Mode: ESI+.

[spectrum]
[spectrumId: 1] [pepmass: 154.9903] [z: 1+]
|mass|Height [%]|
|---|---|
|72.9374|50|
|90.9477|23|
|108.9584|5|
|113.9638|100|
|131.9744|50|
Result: Reads as inorganic or metal-containing ion. Estimated probability 0.80. RT 480 s.

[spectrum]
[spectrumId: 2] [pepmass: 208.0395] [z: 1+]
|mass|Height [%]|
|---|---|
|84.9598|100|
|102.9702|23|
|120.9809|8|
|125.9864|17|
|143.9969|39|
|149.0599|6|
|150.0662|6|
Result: Probably not a sample metabolite as such: calcium adduct ion, CaC7H10N3O2+. Estimated probability 0.80. RT 480 s.

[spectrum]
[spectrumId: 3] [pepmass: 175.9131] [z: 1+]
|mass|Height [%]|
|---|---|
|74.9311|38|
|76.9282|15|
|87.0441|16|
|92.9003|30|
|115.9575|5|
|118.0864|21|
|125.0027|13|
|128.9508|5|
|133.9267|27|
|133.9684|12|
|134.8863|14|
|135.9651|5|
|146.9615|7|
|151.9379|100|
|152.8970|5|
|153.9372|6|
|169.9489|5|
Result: Reads as inorganic or metal-containing ion. Estimated probability 0.80. RT 480 s.

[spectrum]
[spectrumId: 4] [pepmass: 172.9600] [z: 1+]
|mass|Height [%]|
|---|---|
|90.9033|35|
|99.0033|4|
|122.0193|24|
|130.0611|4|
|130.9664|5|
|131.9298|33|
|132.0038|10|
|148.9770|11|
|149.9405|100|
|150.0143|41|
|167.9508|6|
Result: Reads as inorganic or metal-containing ion. Estimated probability 0.80. RT 481 s.

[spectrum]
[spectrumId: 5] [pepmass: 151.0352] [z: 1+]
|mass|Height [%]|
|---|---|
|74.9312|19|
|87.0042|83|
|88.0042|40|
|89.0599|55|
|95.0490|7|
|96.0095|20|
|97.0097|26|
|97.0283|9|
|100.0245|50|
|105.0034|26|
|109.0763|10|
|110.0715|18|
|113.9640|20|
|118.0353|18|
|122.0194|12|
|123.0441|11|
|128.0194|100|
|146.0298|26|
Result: Probably not a sample metabolite as such: magnesium adduct ion, MgC5H7N2O2+. Estimated probability 0.64. RT 481 s.

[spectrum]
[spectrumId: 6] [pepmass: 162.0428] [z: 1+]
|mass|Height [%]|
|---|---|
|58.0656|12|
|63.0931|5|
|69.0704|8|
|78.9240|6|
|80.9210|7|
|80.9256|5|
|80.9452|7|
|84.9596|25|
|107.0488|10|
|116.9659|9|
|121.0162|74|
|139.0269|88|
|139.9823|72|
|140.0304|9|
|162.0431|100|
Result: No confident formula. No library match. RT 483 s.

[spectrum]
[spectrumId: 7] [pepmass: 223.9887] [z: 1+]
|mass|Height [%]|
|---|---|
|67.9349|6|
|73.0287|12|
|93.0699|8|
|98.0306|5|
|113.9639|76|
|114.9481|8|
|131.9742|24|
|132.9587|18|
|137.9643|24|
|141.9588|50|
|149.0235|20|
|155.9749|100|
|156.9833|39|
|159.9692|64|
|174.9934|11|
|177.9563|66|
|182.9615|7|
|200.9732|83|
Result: Reads as inorganic or metal-containing ion. Estimated probability 0.80. RT 483 s.

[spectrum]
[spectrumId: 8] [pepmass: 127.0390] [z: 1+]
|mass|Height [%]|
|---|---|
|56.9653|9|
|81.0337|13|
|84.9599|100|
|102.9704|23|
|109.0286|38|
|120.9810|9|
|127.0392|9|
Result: Best ion formula, uncertain: C6H7O3+. Much of the strong signal is not assigned to this ion. RT 484 s.

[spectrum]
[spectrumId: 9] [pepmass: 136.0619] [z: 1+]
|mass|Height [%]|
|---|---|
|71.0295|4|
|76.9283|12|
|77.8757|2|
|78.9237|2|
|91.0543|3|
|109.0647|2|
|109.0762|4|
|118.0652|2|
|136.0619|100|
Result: Best ion formula, uncertain: C5H6N5+. A better scan would help confirm this. RT 484 s.

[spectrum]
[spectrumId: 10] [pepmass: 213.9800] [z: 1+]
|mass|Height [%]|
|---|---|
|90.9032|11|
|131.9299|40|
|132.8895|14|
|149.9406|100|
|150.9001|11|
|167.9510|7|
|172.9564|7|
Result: Reads as inorganic or metal-containing ion. Estimated probability 0.80. RT 485 s.

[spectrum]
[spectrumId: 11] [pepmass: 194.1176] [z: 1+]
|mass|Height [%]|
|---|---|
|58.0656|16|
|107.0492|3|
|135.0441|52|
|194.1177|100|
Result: Tentatively (4-carboxyphenyl)methyl-trimethylazanium, C[N+](C)(C)Cc1ccc(C(=O)O)cc1 (C11H16NO2, [M]+). Estimated probability 0.58. RT 485 s.
Fragment ions: 58.0656: C3H8N+ (C8H8O2 lost); 107.0492: C7H7O+ (C4H9NO lost); 135.0441: C8H7O2+ (C3H9N lost); 194.1177: precursor
Chance of each structure for C11H16NO2 [M]+: (4-carboxyphenyl)methyl-trimethylazanium, C[N+](C)(C)Cc1ccc(C(=O)O)cc1: 0.58; (3-carboxyphenyl)methyl-trimethylazanium, C[N+](C)(C)Cc1cccc(C(=O)O)c1: 0.06; something else: 0.36

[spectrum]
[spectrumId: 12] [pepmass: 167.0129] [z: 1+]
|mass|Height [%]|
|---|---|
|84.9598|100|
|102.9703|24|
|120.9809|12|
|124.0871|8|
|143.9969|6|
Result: Reads as inorganic or metal-containing ion. Estimated probability 0.80. RT 488 s.

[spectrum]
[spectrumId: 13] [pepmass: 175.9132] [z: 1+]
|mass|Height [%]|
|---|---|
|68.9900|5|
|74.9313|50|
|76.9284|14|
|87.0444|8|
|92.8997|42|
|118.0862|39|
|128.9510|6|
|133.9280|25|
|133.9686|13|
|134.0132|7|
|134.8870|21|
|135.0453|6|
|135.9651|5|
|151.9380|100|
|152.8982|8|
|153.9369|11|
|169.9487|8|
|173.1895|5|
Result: Reads as inorganic or metal-containing ion. Estimated probability 0.80. RT 491 s.

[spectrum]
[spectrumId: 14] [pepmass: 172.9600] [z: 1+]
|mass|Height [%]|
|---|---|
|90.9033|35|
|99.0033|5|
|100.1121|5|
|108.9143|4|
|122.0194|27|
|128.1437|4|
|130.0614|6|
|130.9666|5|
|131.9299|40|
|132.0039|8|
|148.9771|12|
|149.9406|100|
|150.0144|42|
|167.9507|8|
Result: Reads as inorganic or metal-containing ion. Estimated probability 0.80. RT 492 s.

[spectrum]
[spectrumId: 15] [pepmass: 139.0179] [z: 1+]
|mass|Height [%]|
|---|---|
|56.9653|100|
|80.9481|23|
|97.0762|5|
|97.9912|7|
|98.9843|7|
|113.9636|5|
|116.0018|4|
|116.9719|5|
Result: Reads as inorganic or metal-containing ion. Estimated probability 0.80. RT 493 s.

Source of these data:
Mass spectrometer: Q Exactive
Sample: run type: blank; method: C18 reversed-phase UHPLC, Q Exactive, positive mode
Project: EMP 500 Metabolomics
MassIVE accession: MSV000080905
